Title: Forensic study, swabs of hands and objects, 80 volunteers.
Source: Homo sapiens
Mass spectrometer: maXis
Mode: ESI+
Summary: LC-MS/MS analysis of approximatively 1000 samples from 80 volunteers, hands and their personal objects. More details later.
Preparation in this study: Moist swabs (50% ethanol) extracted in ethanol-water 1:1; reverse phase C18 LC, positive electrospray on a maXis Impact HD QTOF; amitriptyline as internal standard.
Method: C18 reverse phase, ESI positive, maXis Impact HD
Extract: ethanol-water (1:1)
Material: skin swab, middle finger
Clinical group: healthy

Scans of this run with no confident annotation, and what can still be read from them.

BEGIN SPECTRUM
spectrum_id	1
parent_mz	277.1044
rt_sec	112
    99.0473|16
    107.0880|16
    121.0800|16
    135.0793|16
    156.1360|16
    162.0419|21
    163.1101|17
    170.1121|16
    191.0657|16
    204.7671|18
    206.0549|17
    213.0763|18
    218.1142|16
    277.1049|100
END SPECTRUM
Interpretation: Tentative composition C10H22KO6+. This ion alone may not settle the call. Some main peaks are unassigned, so the spectrum may be mixed.

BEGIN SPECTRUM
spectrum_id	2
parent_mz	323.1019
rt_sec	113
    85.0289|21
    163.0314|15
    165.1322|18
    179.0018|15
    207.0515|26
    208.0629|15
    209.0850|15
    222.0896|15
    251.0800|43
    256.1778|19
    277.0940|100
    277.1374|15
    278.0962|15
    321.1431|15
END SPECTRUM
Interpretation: Tentative composition C18H15N2O4+.

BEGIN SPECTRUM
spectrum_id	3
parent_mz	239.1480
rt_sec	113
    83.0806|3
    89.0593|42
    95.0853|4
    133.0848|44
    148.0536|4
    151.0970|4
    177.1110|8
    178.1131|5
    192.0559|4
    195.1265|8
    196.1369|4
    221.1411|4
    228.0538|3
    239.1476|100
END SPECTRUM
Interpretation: [M+H]+ of C10H22O6; probably pentaethylene glycol, OCCOCCOCCOCCOCCO or a near isomer.
Peak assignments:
- 89.0593: C4H9O2+
- 95.0853: C7H11+
- 133.0848: C6H13O3+
- 151.0970: C6H15O4+
- 177.1110: C8H17O4+
- 239.1476: C10H23O6+ (precursor)
Candidates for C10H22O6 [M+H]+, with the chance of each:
- 43% pentaethylene glycol, OCCOCCOCCOCCOCCO
- 3% 4-[2-[2-(2-hydroxyethoxy)ethoxy]ethoxy]butane-1,3-diol, OCCOCCOCCOCC(O)CCO
- 54% other

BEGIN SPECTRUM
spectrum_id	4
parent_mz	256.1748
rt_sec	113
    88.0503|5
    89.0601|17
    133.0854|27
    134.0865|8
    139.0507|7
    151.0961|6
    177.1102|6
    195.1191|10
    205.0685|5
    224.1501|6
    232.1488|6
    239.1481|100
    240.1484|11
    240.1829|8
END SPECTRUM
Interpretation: [M+NH4]+ of C10H22O6; best candidate, uncertain: pentaethylene glycol, OCCOCCOCCOCCOCCO. This ion alone may not settle the call.
Peak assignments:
- 89.0601: C4H9O2+
- 133.0854: C6H13O3+
- 151.0961: C6H15O4+
- 224.1501: C9H22NO5+
- 239.1481: C10H23O6+

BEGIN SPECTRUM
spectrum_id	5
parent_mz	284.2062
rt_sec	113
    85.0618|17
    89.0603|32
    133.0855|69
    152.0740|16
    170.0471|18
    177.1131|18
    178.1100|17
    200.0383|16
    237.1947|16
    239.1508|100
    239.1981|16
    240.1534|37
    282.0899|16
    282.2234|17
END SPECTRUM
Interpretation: Tentative composition C12H30NO6+. This spectrum alone may not be enough to confirm it. Some main peaks are unassigned, so the spectrum may be mixed.

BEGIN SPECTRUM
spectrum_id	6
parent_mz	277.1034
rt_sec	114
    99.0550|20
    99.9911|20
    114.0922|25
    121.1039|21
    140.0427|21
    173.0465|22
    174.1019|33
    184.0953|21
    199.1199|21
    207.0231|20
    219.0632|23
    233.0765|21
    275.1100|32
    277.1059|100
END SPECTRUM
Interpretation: Tentative composition C10H22KO6+. This ion alone may not settle the call. Some main peaks are unassigned, so the spectrum may be mixed.

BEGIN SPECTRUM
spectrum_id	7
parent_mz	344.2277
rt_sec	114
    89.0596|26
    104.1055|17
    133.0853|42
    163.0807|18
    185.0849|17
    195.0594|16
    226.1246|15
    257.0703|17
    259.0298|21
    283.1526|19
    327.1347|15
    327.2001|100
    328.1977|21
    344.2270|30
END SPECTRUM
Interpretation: Tentative composition C14H34NO8+. This ion alone may not settle the call.

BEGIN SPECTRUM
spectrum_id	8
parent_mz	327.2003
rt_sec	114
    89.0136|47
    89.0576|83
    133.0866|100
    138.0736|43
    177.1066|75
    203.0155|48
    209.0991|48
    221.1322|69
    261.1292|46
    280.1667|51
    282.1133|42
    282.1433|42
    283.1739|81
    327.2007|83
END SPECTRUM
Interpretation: [M+H]+ of C14H30O8; best candidate, uncertain: heptaethylene glycol, OCCOCCOCCOCCOCCOCCOCCO. Some main peaks are unassigned, so the spectrum may be mixed.

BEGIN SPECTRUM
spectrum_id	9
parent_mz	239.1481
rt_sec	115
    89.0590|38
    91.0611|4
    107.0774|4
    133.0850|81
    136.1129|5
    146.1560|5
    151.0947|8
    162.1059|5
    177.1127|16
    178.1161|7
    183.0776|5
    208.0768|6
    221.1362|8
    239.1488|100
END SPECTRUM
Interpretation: Tentatively pentaethylene glycol, OCCOCCOCCOCCOCCO or a related isomer (C10H22O6, [M+H]+). This scan alone may not settle the call.
Peak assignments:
- 89.0590: C4H9O2+
- 133.0850: C6H13O3+
- 177.1127: C8H17O4+
- 221.1362: C10H21O5+
- 239.1488: C10H23O6+ (precursor)
Candidates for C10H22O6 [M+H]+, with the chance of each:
- 35% pentaethylene glycol, OCCOCCOCCOCCOCCO
- 65% other

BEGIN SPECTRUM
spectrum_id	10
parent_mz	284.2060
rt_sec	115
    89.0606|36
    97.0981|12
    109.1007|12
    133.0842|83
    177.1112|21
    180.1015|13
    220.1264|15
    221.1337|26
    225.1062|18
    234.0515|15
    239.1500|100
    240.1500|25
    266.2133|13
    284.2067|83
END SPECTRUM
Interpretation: No annotation.

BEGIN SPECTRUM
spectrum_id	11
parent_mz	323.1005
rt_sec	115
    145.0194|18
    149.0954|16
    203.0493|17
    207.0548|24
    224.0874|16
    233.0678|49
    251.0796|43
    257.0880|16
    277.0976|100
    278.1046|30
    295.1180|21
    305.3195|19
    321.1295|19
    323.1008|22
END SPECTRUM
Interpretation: Ranked ion formulas (unconfirmed): C18H15N2O4+ (score 0.48, explains 61%).

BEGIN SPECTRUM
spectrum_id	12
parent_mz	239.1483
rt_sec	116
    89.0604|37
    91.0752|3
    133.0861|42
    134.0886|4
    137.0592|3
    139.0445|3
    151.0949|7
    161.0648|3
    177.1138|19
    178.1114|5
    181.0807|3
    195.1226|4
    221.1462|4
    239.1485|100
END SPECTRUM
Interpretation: Tentatively pentaethylene glycol, OCCOCCOCCOCCOCCO or a related isomer (C10H22O6, [M+H]+). This scan alone may not settle the call.
Peak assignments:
- 89.0604: C4H9O2+
- 91.0752: C4H11O2+
- 133.0861: C6H13O3+
- 137.0592: C8H9O2+
- 151.0949: C6H15O4+
- 195.1226: C8H19O5+
- 239.1485: C10H23O6+ (precursor)
Candidates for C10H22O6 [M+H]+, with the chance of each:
- 35% pentaethylene glycol, OCCOCCOCCOCCOCCO
- 65% other

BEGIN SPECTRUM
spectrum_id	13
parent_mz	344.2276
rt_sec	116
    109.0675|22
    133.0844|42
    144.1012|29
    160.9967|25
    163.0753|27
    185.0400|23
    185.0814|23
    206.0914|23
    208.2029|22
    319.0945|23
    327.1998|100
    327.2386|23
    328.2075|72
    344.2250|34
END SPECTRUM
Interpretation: Tentative composition C14H34NO8+. This ion alone may not settle the call. Some main peaks are unassigned, so the spectrum may be mixed.

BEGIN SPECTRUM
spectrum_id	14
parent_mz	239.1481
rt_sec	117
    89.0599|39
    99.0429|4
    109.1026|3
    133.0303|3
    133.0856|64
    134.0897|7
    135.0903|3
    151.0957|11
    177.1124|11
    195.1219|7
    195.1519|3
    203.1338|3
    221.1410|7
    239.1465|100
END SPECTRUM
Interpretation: [M+H]+ of C10H22O6, probably pentaethylene glycol, OCCOCCOCCOCCOCCO. Likely class: Organooxygen compounds.
Peak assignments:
- 89.0599: C4H9O2+ (*CCOCCO)
- 99.0429: C5H7O2+
- 133.0856: C6H13O3+ (*CCOCCOCCO)
- 151.0957: C6H15O4+ (*OCCOCCOCCO)
- 177.1124: C8H17O4+ (*CCOCCOCCOCCO)
- 195.1219: C8H19O5+
- 239.1465: C10H23O6+ (precursor)
Candidates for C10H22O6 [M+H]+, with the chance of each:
- 90% pentaethylene glycol, OCCOCCOCCOCCOCCO
- 10% other

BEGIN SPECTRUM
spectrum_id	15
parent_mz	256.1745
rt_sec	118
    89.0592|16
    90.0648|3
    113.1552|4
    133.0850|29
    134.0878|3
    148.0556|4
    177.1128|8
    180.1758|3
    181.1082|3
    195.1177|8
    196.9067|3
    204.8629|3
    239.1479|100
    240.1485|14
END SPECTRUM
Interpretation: [M+NH4]+ of C10H22O6; best candidate, uncertain: pentaethylene glycol, OCCOCCOCCOCCOCCO. This ion alone may not settle the call.
Peak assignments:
- 89.0592: C4H9O2+
- 133.0850: C6H13O3+
- 177.1128: C8H17O4+
- 239.1479: C10H23O6+

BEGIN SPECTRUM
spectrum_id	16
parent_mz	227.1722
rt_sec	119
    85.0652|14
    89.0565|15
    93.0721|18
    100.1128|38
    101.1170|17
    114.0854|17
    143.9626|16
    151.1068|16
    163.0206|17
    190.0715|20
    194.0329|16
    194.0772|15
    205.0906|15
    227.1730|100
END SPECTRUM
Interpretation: Fragments with one fitting formula: 151.1068 C5H15N2O3+, 100.1128 C6H14N+.

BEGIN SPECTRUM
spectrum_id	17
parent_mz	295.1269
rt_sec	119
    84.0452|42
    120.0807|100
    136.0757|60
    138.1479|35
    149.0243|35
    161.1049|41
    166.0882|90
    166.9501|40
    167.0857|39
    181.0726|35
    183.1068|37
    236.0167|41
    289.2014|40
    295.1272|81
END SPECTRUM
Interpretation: The ion is C14H19N2O5+. This scan alone may not settle the call.

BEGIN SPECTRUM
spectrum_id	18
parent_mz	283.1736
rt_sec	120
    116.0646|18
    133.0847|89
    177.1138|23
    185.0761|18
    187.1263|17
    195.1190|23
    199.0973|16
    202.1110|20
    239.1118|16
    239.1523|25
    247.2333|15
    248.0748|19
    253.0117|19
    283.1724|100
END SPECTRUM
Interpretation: Tentative composition C12H27O7+. Possibly formed in the source. Some main peaks are unassigned, so the spectrum may be mixed.

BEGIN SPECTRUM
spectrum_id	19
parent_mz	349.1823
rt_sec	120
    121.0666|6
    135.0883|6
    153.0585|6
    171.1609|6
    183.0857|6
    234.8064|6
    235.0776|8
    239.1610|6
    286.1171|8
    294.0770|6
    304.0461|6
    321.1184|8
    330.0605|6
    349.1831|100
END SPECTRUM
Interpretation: Tentative composition C14H30NaO8+. This ion alone may not settle the call.

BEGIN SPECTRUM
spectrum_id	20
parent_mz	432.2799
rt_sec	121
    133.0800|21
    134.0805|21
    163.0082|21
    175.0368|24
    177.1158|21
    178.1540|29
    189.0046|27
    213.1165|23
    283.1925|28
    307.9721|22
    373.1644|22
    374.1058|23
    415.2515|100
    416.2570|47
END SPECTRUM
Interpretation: Tentative composition C18H42NO10+. This spectrum alone may not be enough to confirm it. Some main peaks are unassigned, so the spectrum may be mixed.

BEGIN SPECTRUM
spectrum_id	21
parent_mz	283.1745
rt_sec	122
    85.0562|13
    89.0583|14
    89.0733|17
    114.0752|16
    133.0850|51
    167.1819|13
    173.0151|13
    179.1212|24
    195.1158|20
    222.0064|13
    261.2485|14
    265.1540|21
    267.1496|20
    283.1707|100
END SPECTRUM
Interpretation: Fragments with one fitting formula: 89.0583 C4H9O2+. Often a marker: 89.0583 (polyethylene glycol unit); isomers are possible.

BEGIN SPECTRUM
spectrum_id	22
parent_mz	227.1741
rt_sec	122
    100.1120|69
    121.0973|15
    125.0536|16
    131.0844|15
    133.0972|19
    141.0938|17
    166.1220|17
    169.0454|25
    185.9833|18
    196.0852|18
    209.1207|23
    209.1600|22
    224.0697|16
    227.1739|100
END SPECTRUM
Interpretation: Tentative composition C12H23N2O2+. Some main peaks are unassigned, so the spectrum may be mixed.

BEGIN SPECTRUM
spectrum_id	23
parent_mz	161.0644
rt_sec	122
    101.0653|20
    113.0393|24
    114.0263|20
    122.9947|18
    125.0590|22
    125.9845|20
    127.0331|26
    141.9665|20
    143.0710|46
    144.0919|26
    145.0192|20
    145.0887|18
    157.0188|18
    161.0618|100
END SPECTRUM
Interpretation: Not annotated.

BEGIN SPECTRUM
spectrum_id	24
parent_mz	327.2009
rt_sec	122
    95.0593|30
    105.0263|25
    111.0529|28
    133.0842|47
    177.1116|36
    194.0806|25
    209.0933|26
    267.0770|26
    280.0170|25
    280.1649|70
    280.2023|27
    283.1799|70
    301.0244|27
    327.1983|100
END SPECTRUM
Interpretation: Tentative composition C14H31O8+. Some main peaks are unassigned, so the spectrum may be mixed.

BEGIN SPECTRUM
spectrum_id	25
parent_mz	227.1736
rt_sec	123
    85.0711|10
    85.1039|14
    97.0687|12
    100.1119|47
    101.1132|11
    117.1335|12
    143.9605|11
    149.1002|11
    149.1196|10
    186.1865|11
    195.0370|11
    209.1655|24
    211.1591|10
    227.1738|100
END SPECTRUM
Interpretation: Tentative composition C12H23N2O2+. This spectrum alone may not be enough to confirm it.

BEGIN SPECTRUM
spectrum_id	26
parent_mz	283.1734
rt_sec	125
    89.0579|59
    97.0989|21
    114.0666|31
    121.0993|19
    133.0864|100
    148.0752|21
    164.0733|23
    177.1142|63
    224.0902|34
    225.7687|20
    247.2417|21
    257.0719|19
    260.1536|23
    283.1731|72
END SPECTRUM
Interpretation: [M+H]+ of C12H26O7; best candidate, uncertain: Hexaethylene glycol, OCCOCCOCCOCCOCCOCCO. Some main peaks are unassigned, so the spectrum may be mixed.

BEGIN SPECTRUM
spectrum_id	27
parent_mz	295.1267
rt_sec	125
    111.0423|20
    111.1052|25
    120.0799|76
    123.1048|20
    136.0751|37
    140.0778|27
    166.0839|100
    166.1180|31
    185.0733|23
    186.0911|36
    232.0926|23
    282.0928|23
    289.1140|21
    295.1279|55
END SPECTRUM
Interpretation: [M+H]+ of C14H18N2O5; best candidate, uncertain: Glutamylphenylalanine, NC(CCC(=O)NC(Cc1ccccc1)C(=O)O)C(=O)O.

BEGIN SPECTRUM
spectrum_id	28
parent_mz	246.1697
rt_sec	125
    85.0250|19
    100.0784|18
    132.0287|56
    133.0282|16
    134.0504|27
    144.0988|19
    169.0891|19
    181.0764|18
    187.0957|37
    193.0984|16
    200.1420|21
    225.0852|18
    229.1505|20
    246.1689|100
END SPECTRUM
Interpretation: Tentative composition C12H24NO4+. Some main peaks are unassigned, so the spectrum may be mixed.

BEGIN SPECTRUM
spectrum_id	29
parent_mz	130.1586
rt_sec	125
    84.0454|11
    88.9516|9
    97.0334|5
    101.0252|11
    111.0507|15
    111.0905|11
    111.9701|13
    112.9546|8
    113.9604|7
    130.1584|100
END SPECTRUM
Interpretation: Tentative composition C8H20N+.
